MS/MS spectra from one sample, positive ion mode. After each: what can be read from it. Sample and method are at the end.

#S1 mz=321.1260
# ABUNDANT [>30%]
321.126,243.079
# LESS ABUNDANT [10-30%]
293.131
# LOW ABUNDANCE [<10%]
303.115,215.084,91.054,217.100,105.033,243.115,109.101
Candidate ion formulas, none certain: C24H17O+ (87% of fragment height); C16H21N2O3S+ (94% of fragment height). If C24H17O+: assigned ions: 303.115 C24H15+, 293.131 C23H17+, 243.079 C18H11O+, 217.100 C17H13+, 215.084 C17H11+, 105.033 C7H5O+, 91.054 C7H7+. Mass differences fit H2O to 303.115, CO to 293.131, C6H6 to 243.079. Observed at 754 s.

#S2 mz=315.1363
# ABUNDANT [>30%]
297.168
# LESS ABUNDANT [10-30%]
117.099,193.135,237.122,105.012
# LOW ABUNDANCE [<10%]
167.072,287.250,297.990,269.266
The ion is C22H19O2+. A better scan would help confirm this. Some main peaks are unassigned, so the spectrum may be mixed. Observed at 761 s.

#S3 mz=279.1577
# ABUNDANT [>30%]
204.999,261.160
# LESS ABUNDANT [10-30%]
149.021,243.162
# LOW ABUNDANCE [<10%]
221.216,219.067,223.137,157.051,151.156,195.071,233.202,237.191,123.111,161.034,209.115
The ion is C16H23O4+. A better scan would help confirm this. Some main peaks are unassigned, so the spectrum may be mixed. Observed at 762 s.

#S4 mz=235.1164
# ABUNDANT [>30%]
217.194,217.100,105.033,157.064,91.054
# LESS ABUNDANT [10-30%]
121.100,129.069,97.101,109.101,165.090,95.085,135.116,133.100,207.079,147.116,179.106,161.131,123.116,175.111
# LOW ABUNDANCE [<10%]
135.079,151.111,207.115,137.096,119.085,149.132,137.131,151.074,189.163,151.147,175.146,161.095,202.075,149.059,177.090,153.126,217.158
Low-mass fragments fit 137.096 C9H13O+, 109.101 C8H13+, 97.101 C7H13+, 95.085 C7H11+, 91.054 C7H7+. Commonly read as 91.054 (benzyl or tropylium), though other structures fit. Observed at 770 s.

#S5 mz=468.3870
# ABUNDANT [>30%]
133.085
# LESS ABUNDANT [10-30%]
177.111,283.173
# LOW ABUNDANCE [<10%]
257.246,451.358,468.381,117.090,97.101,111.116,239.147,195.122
[M+NH4]+ of C24H50O7; a weak lead is Hexaethylene glycol monododecyl ether, CCCCCCCCCCCCOCCOCCOCCOCCOCCOCCO or something close to it. Class: Organooxygen compounds. Observed at 775 s.
Structure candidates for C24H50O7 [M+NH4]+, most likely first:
- Hexaethylene glycol monododecyl ether, CCCCCCCCCCCCOCCOCCOCCOCCOCCOCCO, p=0.34
- other, p=0.66
Peaks:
- 451.358: C24H51O7+ (NH3 lost)
- 283.173: C12H27O7+
- 257.246: C16H33O2+
- 239.147: C10H23O6+
- 195.122: C8H19O5+
- 117.090: C6H13O2+
- 111.116: C8H15+
- 97.101: C7H13+

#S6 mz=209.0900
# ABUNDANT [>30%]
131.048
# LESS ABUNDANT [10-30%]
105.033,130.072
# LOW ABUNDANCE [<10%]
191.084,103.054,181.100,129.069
Candidate ion formulas, none certain: C10H13N2O3+ (82% of fragment height). Low-mass fragments fit 103.054 C8H7+. Observed at 786 s.

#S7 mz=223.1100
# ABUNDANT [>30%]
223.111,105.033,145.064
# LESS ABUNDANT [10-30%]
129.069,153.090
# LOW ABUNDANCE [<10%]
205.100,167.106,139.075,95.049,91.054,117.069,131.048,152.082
Likely formula C16H14O ([M+H]+, ion C16H15O+). Observed at 786 s.
Peaks:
- 223.111: C16H15O+ (precursor)
- 205.100: C16H13+ (H2O lost)
- 145.064: C10H9O+ (C6H6 lost)
- 131.048: C9H7O+ (C7H8 lost)
- 129.069: C10H9+ (C6H6O lost)
- 117.069: C9H9+
- 105.033: C7H5O+
- 95.049: C6H7O+
- 91.054: C7H7+

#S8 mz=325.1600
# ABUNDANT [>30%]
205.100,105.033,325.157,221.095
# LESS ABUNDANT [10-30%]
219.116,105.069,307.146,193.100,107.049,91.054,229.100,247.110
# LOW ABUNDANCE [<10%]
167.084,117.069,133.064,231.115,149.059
Candidate ion formulas, none certain: C21H25OS+ (89% of fragment height). If C21H25OS+: peaks explained: 247.110 C18H15O+, 231.115 C18H15+, 229.100 C18H13+, 221.095 C16H13O+, 219.116 C17H15+, 205.100 C16H13+, 193.100 C15H13+, 167.084 C13H11+, 133.064 C9H9O+, 117.069 C9H9+, 107.049 C7H7O+, 105.069 C8H9+, 105.033 C7H5O+, 91.054 C7H7+. Observed at 790 s.

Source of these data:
Species: Homo sapiens
MS platform: LTQ Orbitrap Velos
Extract: MPLEx chloroform/methanol, lipid phase
Method: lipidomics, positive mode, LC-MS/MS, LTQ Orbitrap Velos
Time: 48 h
Material: primary human airway epithelial cells
Treatment: icMERS-CoV infection
Dataset: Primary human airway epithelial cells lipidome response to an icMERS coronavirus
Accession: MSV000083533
